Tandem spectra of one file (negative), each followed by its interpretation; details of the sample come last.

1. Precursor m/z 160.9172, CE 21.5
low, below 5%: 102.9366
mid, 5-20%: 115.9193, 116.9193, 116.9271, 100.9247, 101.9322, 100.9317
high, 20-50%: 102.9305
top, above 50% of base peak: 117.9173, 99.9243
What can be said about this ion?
Reads as inorganic or metal-containing ion. The spectrum may be mixed. Elutes at 1354 s.

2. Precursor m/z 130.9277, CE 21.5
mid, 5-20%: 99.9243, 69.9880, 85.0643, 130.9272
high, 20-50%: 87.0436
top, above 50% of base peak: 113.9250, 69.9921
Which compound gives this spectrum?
Reads as inorganic or metal-containing ion. The spectrum may be mixed. Elutes at 1354 s.

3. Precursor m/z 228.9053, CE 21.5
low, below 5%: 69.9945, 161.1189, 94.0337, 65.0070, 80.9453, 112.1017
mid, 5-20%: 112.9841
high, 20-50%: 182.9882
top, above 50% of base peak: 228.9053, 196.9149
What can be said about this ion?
Reads as inorganic or metal-containing ion. Elutes at 1355 s.

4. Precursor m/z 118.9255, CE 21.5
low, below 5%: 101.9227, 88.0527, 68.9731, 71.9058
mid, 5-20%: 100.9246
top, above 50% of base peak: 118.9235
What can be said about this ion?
Reads as inorganic or metal-containing ion. The spectrum may be mixed. Elutes at 1355 s.

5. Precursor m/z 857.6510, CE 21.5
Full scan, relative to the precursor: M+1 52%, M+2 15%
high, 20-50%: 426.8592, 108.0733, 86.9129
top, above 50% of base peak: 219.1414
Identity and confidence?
Tentative composition C52H89O9-. A better scan would help confirm this. Some main peaks are unassigned, so the spectrum may be mixed. Elutes at 1355 s.

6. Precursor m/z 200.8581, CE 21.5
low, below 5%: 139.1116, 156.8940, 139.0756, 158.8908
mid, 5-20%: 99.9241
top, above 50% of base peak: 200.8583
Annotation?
Reads as inorganic or metal-containing ion. Elutes at 1355 s.

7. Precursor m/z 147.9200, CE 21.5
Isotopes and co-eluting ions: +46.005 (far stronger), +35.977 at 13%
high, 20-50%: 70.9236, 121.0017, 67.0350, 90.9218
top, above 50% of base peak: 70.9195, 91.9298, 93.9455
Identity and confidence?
Reads as inorganic or metal-containing ion. Elutes at 1356 s.

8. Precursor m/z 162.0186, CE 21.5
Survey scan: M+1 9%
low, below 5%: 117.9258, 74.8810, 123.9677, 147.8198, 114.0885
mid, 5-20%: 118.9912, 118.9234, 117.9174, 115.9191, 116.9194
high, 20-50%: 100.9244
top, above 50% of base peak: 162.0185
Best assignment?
Reads as inorganic or metal-containing ion. Elutes at 1356 s.

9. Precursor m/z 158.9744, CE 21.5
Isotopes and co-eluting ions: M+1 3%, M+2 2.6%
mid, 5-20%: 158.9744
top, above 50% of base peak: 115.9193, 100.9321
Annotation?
Reads as inorganic or metal-containing ion. Elutes at 1356 s.

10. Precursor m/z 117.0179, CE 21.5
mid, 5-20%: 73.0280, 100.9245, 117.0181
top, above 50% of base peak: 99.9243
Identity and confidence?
Reads as inorganic or metal-containing ion. The spectrum may be mixed. Elutes at 1356 s.

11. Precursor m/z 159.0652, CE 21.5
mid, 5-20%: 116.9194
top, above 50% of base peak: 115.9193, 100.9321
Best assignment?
Reads as inorganic or metal-containing ion. The spectrum may be mixed. Elutes at 1356 s.

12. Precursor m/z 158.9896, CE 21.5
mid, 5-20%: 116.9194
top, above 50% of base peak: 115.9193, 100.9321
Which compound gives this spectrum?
Reads as inorganic or metal-containing ion. The spectrum may be mixed. Elutes at 1357 s.

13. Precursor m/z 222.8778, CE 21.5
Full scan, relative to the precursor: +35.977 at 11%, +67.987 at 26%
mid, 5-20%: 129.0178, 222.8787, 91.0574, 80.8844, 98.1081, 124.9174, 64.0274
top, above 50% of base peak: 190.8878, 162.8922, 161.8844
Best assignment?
Reads as inorganic or metal-containing ion. Elutes at 1357 s.

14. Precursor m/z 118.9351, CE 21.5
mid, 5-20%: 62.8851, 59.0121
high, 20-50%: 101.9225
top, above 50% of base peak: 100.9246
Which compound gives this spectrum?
Reads as inorganic or metal-containing ion. A better scan would help confirm this. The spectrum may be mixed. Elutes at 1357 s.

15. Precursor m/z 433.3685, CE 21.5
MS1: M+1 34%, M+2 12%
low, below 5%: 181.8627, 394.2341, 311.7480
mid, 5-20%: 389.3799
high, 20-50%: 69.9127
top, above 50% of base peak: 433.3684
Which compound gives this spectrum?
Tentative composition C28H49O3-. Elutes at 1357 s.

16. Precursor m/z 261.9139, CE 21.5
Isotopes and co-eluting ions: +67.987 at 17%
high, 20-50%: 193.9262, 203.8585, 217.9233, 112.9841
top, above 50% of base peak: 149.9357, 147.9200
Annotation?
Reads as inorganic or metal-containing ion. Elutes at 1357 s.

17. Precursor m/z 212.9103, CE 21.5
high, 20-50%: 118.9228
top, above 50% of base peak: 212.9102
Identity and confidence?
Reads as inorganic or metal-containing ion. Elutes at 1357 s.

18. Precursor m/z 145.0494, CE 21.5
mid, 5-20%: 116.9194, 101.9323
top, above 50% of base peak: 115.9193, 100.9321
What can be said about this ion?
Reads as inorganic or metal-containing ion. The spectrum may be mixed. Elutes at 1358 s.

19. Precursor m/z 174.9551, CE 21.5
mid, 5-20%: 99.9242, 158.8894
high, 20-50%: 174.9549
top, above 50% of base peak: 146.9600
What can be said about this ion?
Reads as inorganic or metal-containing ion. A better scan would help confirm this. Elutes at 1358 s.

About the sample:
Organism: Solanum lycopersicum
Mass spectrometer: Thermo Q Exactive Plus Orbitrap
Method: C30 reversed phase, negative mode
Strain: Moneymaker
Treatment: hypoxia (48 h waterlogging)
Material: roots
Extract: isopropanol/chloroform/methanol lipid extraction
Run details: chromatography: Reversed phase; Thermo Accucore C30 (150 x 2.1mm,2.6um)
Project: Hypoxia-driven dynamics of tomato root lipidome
